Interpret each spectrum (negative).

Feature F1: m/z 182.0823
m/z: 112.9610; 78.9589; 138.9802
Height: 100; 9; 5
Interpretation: Best ion formula, uncertain: C9H12NO3-. Another ion of the same compound would help confirm this. Some main peaks are unassigned, so the spectrum may be mixed. The spectrum may be mixed. Observed at 5.2 min. Energy setting: 30.

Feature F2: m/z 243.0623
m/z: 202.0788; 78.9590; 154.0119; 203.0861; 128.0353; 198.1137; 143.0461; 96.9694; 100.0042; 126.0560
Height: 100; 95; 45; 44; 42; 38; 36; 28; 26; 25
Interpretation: Best ion formula, uncertain: C9H11N2O6-. Another ion of the same compound would help confirm this. Some main peaks are unassigned, so the spectrum may be mixed. The spectrum may be mixed. Observed at 5.2 min. Energy setting: 30.

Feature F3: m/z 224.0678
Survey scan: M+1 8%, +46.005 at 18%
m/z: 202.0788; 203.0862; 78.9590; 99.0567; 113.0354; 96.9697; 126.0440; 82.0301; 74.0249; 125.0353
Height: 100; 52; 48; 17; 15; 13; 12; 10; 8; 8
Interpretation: Best ion formula, uncertain: C9H10N3O4-. Some main peaks are unassigned, so the spectrum may be mixed. Observed at 5.2 min. Energy setting: 30.

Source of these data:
Mass spectrometer: Thermo Orbitrap Exploris 120
Run type: pooled QC
Sample: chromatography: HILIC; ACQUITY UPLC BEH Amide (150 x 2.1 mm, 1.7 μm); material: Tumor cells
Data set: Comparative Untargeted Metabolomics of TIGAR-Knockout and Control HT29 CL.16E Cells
